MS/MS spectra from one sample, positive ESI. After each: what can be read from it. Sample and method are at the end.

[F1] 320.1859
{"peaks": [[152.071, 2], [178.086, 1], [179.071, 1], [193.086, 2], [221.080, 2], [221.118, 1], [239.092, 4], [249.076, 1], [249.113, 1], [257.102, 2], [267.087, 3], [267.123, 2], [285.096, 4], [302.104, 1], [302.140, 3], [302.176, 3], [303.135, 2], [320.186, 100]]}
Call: Ion formula C18H26NO4+; adduct and structure open. A better scan would help confirm this. Observed at 186 s.

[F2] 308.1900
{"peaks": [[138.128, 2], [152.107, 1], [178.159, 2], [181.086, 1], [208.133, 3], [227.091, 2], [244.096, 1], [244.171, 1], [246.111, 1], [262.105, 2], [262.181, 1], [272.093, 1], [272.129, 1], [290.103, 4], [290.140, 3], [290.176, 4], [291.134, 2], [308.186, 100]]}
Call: Likely calcium adduct ion: CaC16H30NO2+. (p = 0.53). Observed at 189 s.

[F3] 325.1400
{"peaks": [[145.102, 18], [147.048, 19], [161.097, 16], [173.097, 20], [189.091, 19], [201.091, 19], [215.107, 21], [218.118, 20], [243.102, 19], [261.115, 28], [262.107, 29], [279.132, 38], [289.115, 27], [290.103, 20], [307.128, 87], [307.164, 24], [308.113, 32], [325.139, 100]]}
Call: Ion formula C15H21N2O6+; adduct and structure open. A better scan would help confirm this. (p = 0.91). Observed at 189 s.
Peak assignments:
- 145.102: C11H13+
- 161.097: C11H13O+
- 173.097: C12H13O+
- 189.091: C12H13O2+
- 201.091: C13H13O2+
- 215.107: C14H15O2+
- 218.118: C13H16NO2+
- 262.107: C14H16NO4+
- 290.103: C15H16NO5+
- 308.113: C15H18NO6+
- 325.139: C15H21N2O6+ precursor

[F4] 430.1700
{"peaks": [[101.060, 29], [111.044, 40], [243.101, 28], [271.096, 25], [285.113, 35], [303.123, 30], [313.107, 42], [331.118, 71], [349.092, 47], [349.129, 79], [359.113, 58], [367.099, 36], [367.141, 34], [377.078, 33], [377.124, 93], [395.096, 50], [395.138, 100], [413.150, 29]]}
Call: C19H28NO10+; most likely C19H24O10 as [M+NH4]+. No structure assigned. (p = 0.97). Observed at 191 s.
Peak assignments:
- 101.060: C5H9O2+
- 111.044: C6H7O2+
- 271.096: C16H15O4+
- 285.113: C17H17O4+
- 303.123: C17H19O5+
- 313.107: C18H17O5+
- 331.118: C18H19O6+
- 349.092: C17H17O8+
- 349.129: C18H21O7+
- 359.113: C19H19O7+
- 377.124: C19H21O8+

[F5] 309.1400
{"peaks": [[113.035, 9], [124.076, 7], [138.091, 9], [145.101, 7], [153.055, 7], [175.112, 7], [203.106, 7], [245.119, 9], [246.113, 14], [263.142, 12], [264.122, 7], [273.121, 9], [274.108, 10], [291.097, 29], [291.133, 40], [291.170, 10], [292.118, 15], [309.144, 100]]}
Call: Likely calcium adduct ion: CaC10H27N3O3S+. (p = 0.60). Observed at 198 s.

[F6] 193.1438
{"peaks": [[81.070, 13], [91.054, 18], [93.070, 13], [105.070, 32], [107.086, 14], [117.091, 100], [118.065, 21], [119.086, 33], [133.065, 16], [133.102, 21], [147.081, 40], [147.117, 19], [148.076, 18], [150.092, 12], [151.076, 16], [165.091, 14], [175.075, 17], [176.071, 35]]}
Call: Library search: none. Formula: undetermined. Small ions: 118.065 C8H8N+, 117.091 C6H13O2+. Observed at 203 s.

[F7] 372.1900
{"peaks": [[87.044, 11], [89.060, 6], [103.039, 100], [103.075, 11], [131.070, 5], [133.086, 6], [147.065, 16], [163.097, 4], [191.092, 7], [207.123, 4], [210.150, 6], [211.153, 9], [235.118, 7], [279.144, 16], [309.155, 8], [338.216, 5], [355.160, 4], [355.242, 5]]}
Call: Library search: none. Ranked ion formulas (unconfirmed): C18H27N3NaO4+, score 0.09. Small ions: 147.065 C6H11O4+, 133.086 C6H13O3+, 103.075 C5H11O2+, 103.039 C4H7O3+, 89.060 C4H9O2+, 87.044 C4H7O2+. Observed at 204 s.

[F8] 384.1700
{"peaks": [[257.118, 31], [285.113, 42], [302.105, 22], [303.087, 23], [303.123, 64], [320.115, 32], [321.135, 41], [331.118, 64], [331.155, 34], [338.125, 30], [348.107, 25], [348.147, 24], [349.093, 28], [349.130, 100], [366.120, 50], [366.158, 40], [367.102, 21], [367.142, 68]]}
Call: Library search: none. Formula: undetermined. Observed at 219 s.

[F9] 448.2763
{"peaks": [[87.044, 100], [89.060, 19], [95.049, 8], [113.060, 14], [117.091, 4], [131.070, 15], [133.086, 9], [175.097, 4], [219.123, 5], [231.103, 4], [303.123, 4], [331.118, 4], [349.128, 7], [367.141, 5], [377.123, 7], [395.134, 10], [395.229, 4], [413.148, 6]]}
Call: Ion formula probably C18H42NO11+. (p = 0.66). Observed at 222 s.
Peak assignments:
- 87.044: C4H7O2+
- 89.060: C4H9O2+
- 95.049: C6H7O+
- 113.060: C6H9O2+
- 131.070: C6H11O3+
- 133.086: C6H13O3+
- 175.097: C8H15O4+
- 219.123: C10H19O5+
- 395.229: C18H35O9+

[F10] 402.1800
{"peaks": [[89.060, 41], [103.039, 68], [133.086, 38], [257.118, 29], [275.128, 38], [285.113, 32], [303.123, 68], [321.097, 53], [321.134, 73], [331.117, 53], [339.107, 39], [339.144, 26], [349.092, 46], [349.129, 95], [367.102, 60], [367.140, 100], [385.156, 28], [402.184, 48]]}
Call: Likely metal adduct ion. (p = 0.85). Observed at 223 s.

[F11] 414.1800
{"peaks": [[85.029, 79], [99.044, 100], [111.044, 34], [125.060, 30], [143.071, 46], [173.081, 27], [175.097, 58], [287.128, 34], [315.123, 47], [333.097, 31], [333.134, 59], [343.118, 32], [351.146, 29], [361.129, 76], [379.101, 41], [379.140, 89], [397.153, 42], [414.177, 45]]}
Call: Likely metal adduct ion. A better scan would help confirm this. (p = 0.73). Observed at 224 s.

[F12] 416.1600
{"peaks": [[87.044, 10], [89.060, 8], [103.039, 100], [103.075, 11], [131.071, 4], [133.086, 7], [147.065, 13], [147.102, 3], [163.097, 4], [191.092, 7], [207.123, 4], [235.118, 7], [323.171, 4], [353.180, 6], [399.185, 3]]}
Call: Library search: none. Formula: undetermined. Small ions: 147.065 C6H11O4+, 133.086 C6H13O3+, 103.075 C5H11O2+, 103.039 C4H7O3+, 89.060 C4H9O2+, 87.044 C4H7O2+. Observed at 226 s.

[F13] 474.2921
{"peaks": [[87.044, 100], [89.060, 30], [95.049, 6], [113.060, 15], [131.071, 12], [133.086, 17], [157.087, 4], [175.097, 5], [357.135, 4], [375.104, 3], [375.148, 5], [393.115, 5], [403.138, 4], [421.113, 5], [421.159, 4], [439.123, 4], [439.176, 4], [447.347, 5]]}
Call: C20H44NO11+; most likely C20H40O11 as [M+NH4]+. No structure assigned. (p = 0.88). Observed at 229 s.
Peak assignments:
- 87.044: C4H7O2+
- 89.060: C4H9O2+
- 95.049: C6H7O+
- 113.060: C6H9O2+
- 131.071: C6H11O3+
- 133.086: C6H13O3+
- 157.087: C8H13O3+
- 175.097: C8H15O4+

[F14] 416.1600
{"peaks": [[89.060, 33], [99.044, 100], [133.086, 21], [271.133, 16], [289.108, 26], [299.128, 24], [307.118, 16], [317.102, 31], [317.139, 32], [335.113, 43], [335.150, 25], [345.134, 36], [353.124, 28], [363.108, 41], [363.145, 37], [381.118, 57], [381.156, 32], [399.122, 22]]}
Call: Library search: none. Formula: undetermined. Small ions: 133.086 C6H13O3+, 99.044 C5H7O2+, 89.060 C4H9O2+. Possible markers: 133.086 (polyethylene glycol unit), 89.060 (polyethylene glycol unit). Observed at 232 s.

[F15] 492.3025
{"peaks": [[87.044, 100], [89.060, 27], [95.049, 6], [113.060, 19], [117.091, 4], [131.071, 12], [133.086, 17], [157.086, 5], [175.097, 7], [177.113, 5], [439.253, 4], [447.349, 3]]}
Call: [M+NH4]+ of C20H42O12; a weak lead is OCCOCCOCCOCCOCCOOCCOCCOCCOCCOCCO or something close to it. Likely class: Organooxygen compounds. (p = 0.52). Observed at 234 s.
Chance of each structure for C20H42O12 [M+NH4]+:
- OCCOCCOCCOCCOCCOOCCOCCOCCOCCOCCO, p=0.20
- none of these, p=0.80
Peak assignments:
- 87.044: C4H7O2+
- 89.060: C4H9O2+
- 95.049: C6H7O+
- 113.060: C6H9O2+
- 131.071: C6H11O3+
- 133.086: C6H13O3+
- 157.086: C8H13O3+
- 175.097: C8H15O4+
- 177.113: C8H17O4+

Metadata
Source given for the study: environmental samples
Instrument: Q Exactive
Study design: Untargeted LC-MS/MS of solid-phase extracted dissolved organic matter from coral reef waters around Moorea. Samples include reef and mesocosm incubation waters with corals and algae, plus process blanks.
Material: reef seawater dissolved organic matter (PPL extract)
Setting: coral reef, Moorea
Extract: solid-phase extraction (PPL)
Title: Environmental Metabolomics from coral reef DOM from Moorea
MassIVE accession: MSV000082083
